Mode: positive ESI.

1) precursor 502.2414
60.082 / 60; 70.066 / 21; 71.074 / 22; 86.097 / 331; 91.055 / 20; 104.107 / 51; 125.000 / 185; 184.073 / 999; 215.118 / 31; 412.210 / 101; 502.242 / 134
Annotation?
Ranked ion formulas (unconfirmed): C25H37NNaO8+, score 0.63. If right, neutral C25H37NO8, [M+Na]+. Under C25H37NNaO8+: fragments: 412.210 C22H31NNaO5+, 184.073 C10H11NNaO+, 104.107 C5H14NO+, 86.097 C5H12N+, 60.082 C3H10N+. CE 27.5.

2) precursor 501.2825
55.055 / 20; 57.034 / 452 = C3H5O+; 61.029 / 109 = C2H5O2+; 69.071 / 36; 75.045 / 24; 83.086 / 28; 98.985 / 241 = H4O4P+; 117.055 / 999 = C5H9O3+; 155.011 / 129 = C3H8O5P+; 173.021 / 43 = C3H10O6P+; 195.003 / 81; 197.022 / 38; 247.058 / 36; 253.048 / 65 = C8H14O7P+; 311.259 / 49 = C19H35O3+; 329.269 / 415 = C19H37O4+
Annotation?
A weak lead: LPG 16:0;O, C22H45O10P, [M+H]+. Confidence 0.61. CE 27.5.

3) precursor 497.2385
67.055 / 298 = C5H7+; 69.034 / 336 = C4H5O+; 79.055 / 290 = C6H7+; 81.071 / 528 = C6H9+; 85.029 / 427 = C4H5O2+; 91.055 / 304 = C7H7+; 93.071 / 592 = C7H9+; 95.086 / 518 = C7H11+; 97.029 / 270 = C5H5O2+; 97.065 / 292 = C6H9O+; 105.070 / 497 = C8H9+; 107.086 / 509 = C8H11+; 119.086 / 405 = C9H11+; 121.065 / 497 = C8H9O+; 121.101 / 294 = C9H13+; 127.039 / 497 = C6H7O3+; 133.101 / 411 = C10H13+; 147.117 / 475 = C11H15+; 149.060 / 318 = C9H9O2+; 157.102 / 379 = C12H13+; 213.164 / 457 = C16H21+; 217.123 / 626 = C14H17O2+; 231.138 / 274 = C15H19O2+; 231.174 / 354 = C16H23O+; 235.133 / 999 = C14H19O3+; 249.185 / 356 = C16H25O2+; 253.144 / 765 = C14H21O4+; 303.050 / 300
Best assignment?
Tentative composition C25H37O10+. Confidence 0.87. CE 27.5.

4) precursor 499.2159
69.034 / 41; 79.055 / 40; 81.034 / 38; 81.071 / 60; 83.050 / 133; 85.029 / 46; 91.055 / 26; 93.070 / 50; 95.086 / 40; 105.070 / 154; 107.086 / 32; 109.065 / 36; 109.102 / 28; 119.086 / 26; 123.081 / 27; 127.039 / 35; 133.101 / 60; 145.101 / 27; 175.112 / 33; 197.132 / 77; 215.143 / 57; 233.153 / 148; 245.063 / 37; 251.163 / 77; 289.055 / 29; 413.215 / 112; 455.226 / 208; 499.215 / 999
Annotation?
Precursor loses CO2 to 455.226. Small ions: 145.101 C11H13+, 133.101 C10H13+, 127.039 C6H7O3+, 123.081 C8H11O+, 119.086 C9H11+, 109.102 C8H13+, 109.065 C7H9O+, 107.086 C8H11+, 105.070 C8H9+, 95.086 C7H11+, 93.070 C7H9+, 91.055 C7H7+, 85.029 C4H5O2+, 83.050 C5H7O+, 81.071 C6H9+, 81.034 C5H5O+, 69.034 C4H5O+. CE 27.5.

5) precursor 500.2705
67.055 / 95 = C5H7+; 79.055 / 102 = C6H7+; 81.034 / 961 = C5H5O+; 81.071 / 81 = C6H9+; 83.050 / 54 = C5H7O+; 83.086 / 223 = C6H11+; 86.097 / 68; 91.055 / 101 = C7H7+; 93.071 / 72 = C7H9+; 95.050 / 344 = C6H7O+; 105.070 / 102 = C8H9+; 107.050 / 63 = C7H7O+; 111.081 / 87 = C7H11O+; 119.086 / 88 = C9H11+; 121.102 / 57 = C9H13+; 129.070 / 86 = C10H9+; 131.086 / 94 = C10H11+; 133.101 / 60 = C10H13+; 147.117 / 97 = C11H15+; 149.096 / 58 = C10H13O+; 157.101 / 143 = C12H13+; 175.112 / 152 = C12H15O+; 184.073 / 163 = C9H12O4+•; 193.123 / 860 = C12H17O2+; 211.134 / 70 = C12H19O3+; 267.159 / 583 = C15H23O4+; 285.170 / 999; 309.170 / 92
Annotation?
C21H42NO12+; most likely C21H38O12 as [M+NH4]+. No structure assigned. Confidence 0.92. CE 27.5.

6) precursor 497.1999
56.966 / 5; 69.034 / 5 = C4H5O+; 69.071 / 5 = C5H9+; 79.055 / 5 = C6H7+; 81.070 / 7 = C6H9+; 85.029 / 8 = C4H5O2+; 91.055 / 6 = C7H7+; 93.070 / 5 = C7H9+; 95.086 / 6 = C7H11+; 97.029 / 5 = C5H5O2+; 97.065 / 10 = C6H9O+; 98.976 / 11; 105.070 / 6 = C8H9+; 107.086 / 7 = C8H11+; 109.029 / 5 = C6H5O2+; 119.086 / 5 = C9H11+; 127.039 / 7 = C6H7O3+; 229.069 / 6 = C8H14NaO6+; 247.080 / 8 = C8H16NaO7+; 301.090 / 8 = C11H18NaO8+; 345.079 / 6; 365.123 / 7 = C16H22NaO8+; 380.145 / 9 = C17H25NaO8+•; 435.199 / 33 = C21H32NaO8+ (loss of CH2O3); 437.171 / 24; 453.209 / 27; 479.190 / 7 = C22H32NaO10+ (loss of H2O); 497.199 / 999 = precursor
Best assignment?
Tentative composition C22H34NaO11+. Confidence 0.74. CE 27.5.

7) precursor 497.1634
69.071 / 8 = C5H9+; 79.055 / 10 = C6H7+; 81.071 / 11 = C6H9+; 85.029 / 17 = C4H5O2+; 86.097 / 13; 91.055 / 8 = C7H7+; 93.070 / 9 = C7H9+; 95.086 / 8 = C7H11+; 97.029 / 8 = C5H5O2+; 105.070 / 15 = C8H9+; 107.086 / 27 = C8H11+; 109.029 / 8 = C6H5O2+; 119.086 / 12 = C9H11+; 121.101 / 9 = C9H13+; 135.081 / 9 = C9H11O+; 135.117 / 10 = C10H15+; 147.117 / 9 = C11H15+; 173.133 / 13 = C13H17+; 184.073 / 7; 245.064 / 27 = C8H14NaO7+; 271.043 / 9 = C9H12NaO8+; 287.038 / 11 = C9H12NaO9+; 289.053 / 181 = C9H14NaO9+; 411.199 / 17; 423.127 / 23 = C18H24NaO10+ (loss of C3H6O2); 453.212 / 54; 479.190 / 34; 497.164 / 999 = precursor
Best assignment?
Tentative composition C21H30NaO12+. Confidence 0.57. CE 27.5.

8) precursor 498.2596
67.055 / 32; 81.071 / 23; 176.992 / 26; 195.003 / 999 = C3H9NaO6P+; 304.264 / 42 = C20H34NO+; 442.220 / 59; 455.217 / 59 = C21H37NaO7P+ (loss of C2H5N); 498.259 / 212 = precursor
What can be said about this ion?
Probably LPE 18:3, C23H42NO7P, as [M+Na]+. Confidence 0.82. CE 27.5.

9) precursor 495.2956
55.055 / 196 = C4H7+; 57.034 / 115 = C3H5O+; 67.055 / 337 = C5H7+; 79.055 / 297 = C6H7+; 81.034 / 739 = C5H5O+; 81.071 / 374 = C6H9+; 83.050 / 157 = C5H7O+; 83.086 / 274 = C6H11+; 85.029 / 349 = C4H5O2+; 91.055 / 420 = C7H7+; 93.071 / 223 = C7H9+; 95.050 / 292 = C6H7O+; 95.086 / 156 = C7H11+; 105.070 / 286 = C8H9+; 107.086 / 119 = C8H11+; 111.081 / 117 = C7H11O+; 119.086 / 252 = C9H11+; 121.101 / 114 = C9H13+; 129.070 / 126 = C10H9+; 131.086 / 128 = C10H11+; 133.102 / 135 = C10H13+; 147.117 / 193 = C11H15+; 157.101 / 161 = C12H13+; 175.112 / 171 = C12H15O+; 193.123 / 632 = C12H17O2+; 211.133 / 879 = C12H19O3+; 267.159 / 148 = C15H23O4+; 495.296 / 999 = precursor
Which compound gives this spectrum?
Tentative composition C27H43O8+. Confidence 0.83. CE 27.5.

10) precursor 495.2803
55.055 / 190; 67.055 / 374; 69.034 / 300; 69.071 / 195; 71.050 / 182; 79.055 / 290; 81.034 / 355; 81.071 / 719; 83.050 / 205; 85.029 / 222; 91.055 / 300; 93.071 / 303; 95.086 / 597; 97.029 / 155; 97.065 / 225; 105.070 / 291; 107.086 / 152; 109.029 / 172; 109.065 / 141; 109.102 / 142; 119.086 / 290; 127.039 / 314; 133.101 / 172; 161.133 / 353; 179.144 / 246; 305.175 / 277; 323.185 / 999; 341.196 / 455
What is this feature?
Small ions: 161.133 C12H17+, 133.101 C10H13+, 127.039 C6H7O3+, 119.086 C9H11+, 109.102 C8H13+, 109.065 C7H9O+, 109.029 C6H5O2+, 107.086 C8H11+, 105.070 C8H9+, 97.065 C6H9O+, 97.029 C5H5O2+, 95.086 C7H11+, 93.071 C7H9+, 91.055 C7H7+, 85.029 C4H5O2+, 81.071 C6H9+, 81.034 C5H5O+. Often a marker: 91.055 (benzyl or tropylium); isomers are possible. CE 27.5.

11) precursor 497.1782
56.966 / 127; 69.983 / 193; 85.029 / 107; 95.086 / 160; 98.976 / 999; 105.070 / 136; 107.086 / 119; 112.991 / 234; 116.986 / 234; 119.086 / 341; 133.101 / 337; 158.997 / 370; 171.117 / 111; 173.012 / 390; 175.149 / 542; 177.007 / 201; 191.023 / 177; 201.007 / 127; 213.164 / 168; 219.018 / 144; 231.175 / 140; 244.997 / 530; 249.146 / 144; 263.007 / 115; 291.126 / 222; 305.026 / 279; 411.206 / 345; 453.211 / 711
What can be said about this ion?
Small ions: 171.117 C13H15+, 133.101 C10H13+, 119.086 C9H11+, 107.086 C8H11+, 105.070 C8H9+, 95.086 C7H11+, 85.029 C4H5O2+. CE 27.5.

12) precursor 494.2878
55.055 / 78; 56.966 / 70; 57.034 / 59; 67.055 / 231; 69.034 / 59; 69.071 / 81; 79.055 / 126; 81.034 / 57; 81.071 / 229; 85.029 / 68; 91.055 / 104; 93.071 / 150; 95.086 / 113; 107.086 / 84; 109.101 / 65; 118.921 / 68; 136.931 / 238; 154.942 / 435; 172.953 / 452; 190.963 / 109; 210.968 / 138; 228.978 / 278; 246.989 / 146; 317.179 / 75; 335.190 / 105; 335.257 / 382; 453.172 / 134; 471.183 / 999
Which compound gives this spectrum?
Small ions: 109.101 C8H13+, 107.086 C8H11+, 95.086 C7H11+, 93.071 C7H9+, 91.055 C7H7+, 85.029 C4H5O2+, 81.034 C5H5O+, 69.034 C4H5O+. CE 27.5.

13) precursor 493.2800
55.055 / 259 = C4H7+; 67.055 / 522 = C5H7+; 79.055 / 534 = C6H7+; 81.034 / 978 = C5H5O+; 81.071 / 486 = C6H9+; 83.050 / 335 = C5H7O+; 83.086 / 228 = C6H11+; 91.055 / 466 = C7H7+; 93.071 / 451 = C7H9+; 95.050 / 433 = C6H7O+; 105.070 / 335 = C8H9+; 107.049 / 195 = C7H7O+; 107.086 / 266 = C8H11+; 111.045 / 388 = C6H7O2+; 119.086 / 285 = C9H11+; 121.101 / 273 = C9H13+; 129.070 / 184 = C10H9+; 131.086 / 217 = C10H11+; 135.117 / 223 = C10H15+; 145.101 / 241 = C11H13+; 163.112 / 345 = C11H15O+; 181.122 / 280 = C11H17O2+; 191.106 / 205 = C12H15O2+; 193.123 / 325 = C12H17O2+; 227.128 / 307 = C12H19O4+; 283.154 / 315 = C15H23O5+; 475.270 / 315 = C27H39O7+ (loss of H2O); 493.279 / 999 = precursor
Best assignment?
Tentative composition C27H41O8+. Confidence 0.81. CE 27.5.

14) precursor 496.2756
55.055 / 57 = C4H7+; 57.034 / 55 = C3H5O+; 67.055 / 108 = C5H7+; 79.055 / 110 = C6H7+; 81.034 / 999 = C5H5O+; 81.071 / 97 = C6H9+; 83.086 / 241 = C6H11+; 91.055 / 157 = C7H7+; 93.071 / 89 = C7H9+; 95.050 / 279 = C6H7O+; 105.070 / 123 = C8H9+; 107.050 / 87 = C7H7O+; 111.081 / 117 = C7H11O+; 119.086 / 122 = C9H11+; 121.102 / 61 = C9H13+; 129.070 / 95 = C10H9+; 131.086 / 91 = C10H11+; 133.101 / 115 = C10H13+; 147.117 / 95 = C11H15+; 149.097 / 61 = C10H13O+; 157.101 / 131 = C12H13+; 175.112 / 141 = C12H15O+; 193.123 / 768 = C12H17O2+; 211.133 / 73 = C12H19O3+; 267.159 / 560 = C15H23O4+; 285.170 / 852 = C15H25O5+; 299.149 / 120; 309.170 / 88
What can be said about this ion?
Tentative composition C22H42NO11+. This spectrum alone may not be enough to confirm it. Confidence 0.62. CE 27.5.

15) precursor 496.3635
55.055 / 152 = C4H7+; 67.055 / 253 = C5H7+; 69.071 / 362 = C5H9+; 70.055 / 102; 79.055 / 400 = C6H7+; 81.071 / 280 = C6H9+; 91.055 / 237 = C7H7+; 93.070 / 546 = C7H9+; 95.050 / 158 = C6H7O+; 95.086 / 237 = C7H11+; 97.065 / 96 = C6H9O+; 97.102 / 89 = C7H13+; 105.070 / 224 = C8H9+; 107.050 / 240 = C7H7O+; 107.086 / 239 = C8H11+; 119.086 / 196 = C9H11+; 121.102 / 380 = C9H13+; 131.086 / 157 = C10H11+; 133.101 / 166 = C10H13+; 135.081 / 275 = C9H11O+; 139.112 / 269 = C9H15O+; 145.102 / 94 = C11H13+; 147.117 / 112 = C11H15+; 149.096 / 124 = C10H13O+; 159.117 / 77 = C12H15+; 217.143 / 528 = C11H21O4+; 275.201 / 999 = C18H27O2+; 307.227 / 834 = C19H31O3+
Which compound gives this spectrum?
Tentative composition C28H50NO6+. Confidence 0.78. CE 27.5.

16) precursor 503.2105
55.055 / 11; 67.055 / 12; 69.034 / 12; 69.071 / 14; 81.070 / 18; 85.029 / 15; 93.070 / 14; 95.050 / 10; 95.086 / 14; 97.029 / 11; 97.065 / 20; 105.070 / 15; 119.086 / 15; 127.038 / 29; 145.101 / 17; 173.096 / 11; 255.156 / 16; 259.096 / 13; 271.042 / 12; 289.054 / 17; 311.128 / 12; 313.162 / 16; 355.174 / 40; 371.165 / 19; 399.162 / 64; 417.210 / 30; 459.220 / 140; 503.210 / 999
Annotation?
Precursor loses C3H2O3 to 417.210. Small ions: 145.101 C11H13+, 119.086 C9H11+, 105.070 C8H9+, 97.065 C6H9O+, 97.029 C5H5O2+, 95.086 C7H11+, 95.050 C6H7O+, 93.070 C7H9+, 85.029 C4H5O2+, 81.070 C6H9+, 69.071 C5H9+, 69.034 C4H5O+. CE 27.5.

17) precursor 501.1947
67.055 / 16 = C5H7+; 69.034 / 26 = C4H5O+; 69.071 / 19 = C5H9+; 79.055 / 22 = C6H7+; 81.034 / 16 = C5H5O+; 81.071 / 28 = C6H9+; 85.029 / 39 = C4H5O2+; 86.097 / 17; 91.055 / 23 = C7H7+; 93.070 / 29 = C7H9+; 95.050 / 18 = C6H7O+; 95.086 / 17 = C7H11+; 97.029 / 16 = C5H5O2+; 97.065 / 19 = C6H9O+; 105.070 / 30 = C8H9+; 107.086 / 20 = C8H11+; 109.102 / 18 = C8H13+; 127.038 / 24 = C4H8NaO3+; 145.101 / 17 = C11H13+; 203.053 / 24 = C6H12NaO6+; 227.052 / 20 = C8H12NaO6+; 245.064 / 140 = C8H14NaO7+; 253.141 / 81 = C12H22NaO4+; 289.053 / 123 = C9H14NaO9+; 405.131 / 24; 415.194 / 77 = C18H32NaO9+ (loss of C3H2O3); 457.205 / 194 = C20H34NaO10+ (loss of CO2); 501.194 / 999 = precursor
What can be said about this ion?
Tentative composition C21H34NaO12+. Confidence 0.79. CE 27.5.

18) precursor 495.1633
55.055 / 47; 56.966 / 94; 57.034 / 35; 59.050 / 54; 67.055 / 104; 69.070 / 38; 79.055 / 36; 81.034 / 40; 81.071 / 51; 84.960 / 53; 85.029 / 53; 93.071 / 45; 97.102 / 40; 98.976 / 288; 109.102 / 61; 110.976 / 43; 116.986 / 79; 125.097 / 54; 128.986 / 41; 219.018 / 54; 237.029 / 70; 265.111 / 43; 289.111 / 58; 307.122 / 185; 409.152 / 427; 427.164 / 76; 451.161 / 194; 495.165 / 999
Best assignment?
Small ions: 125.097 C8H13O+, 109.102 C8H13+, 97.102 C7H13+, 93.071 C7H9+, 85.029 C4H5O2+, 81.071 C6H9+, 81.034 C5H5O+, 79.055 C6H7+, 69.070 C5H9+. CE 27.5.

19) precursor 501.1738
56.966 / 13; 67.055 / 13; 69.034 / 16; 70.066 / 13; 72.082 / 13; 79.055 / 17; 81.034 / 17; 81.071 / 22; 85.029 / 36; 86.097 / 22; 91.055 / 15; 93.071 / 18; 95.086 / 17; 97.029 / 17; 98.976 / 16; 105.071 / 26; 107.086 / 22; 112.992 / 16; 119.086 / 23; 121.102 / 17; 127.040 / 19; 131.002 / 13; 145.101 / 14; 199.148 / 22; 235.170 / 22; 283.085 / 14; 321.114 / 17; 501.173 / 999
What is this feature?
Small ions: 145.101 C11H13+, 127.040 C6H7O3+, 121.102 C9H13+, 119.086 C9H11+, 107.086 C8H11+, 105.071 C8H9+, 97.029 C5H5O2+, 95.086 C7H11+, 93.071 C7H9+, 91.055 C7H7+, 86.097 C5H12N+, 85.029 C4H5O2+, 81.034 C5H5O+, 79.055 C6H7+. Often a marker: 91.055 (benzyl or tropylium), 86.097 (leucine or isoleucine immonium); isomers are possible. CE 27.5.

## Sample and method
Study organism: Calystegia hederacea
Instrument: Q Exactive
Project: Reference metabolome of Calystegia hederacea, several tissues, redundant spectra removed
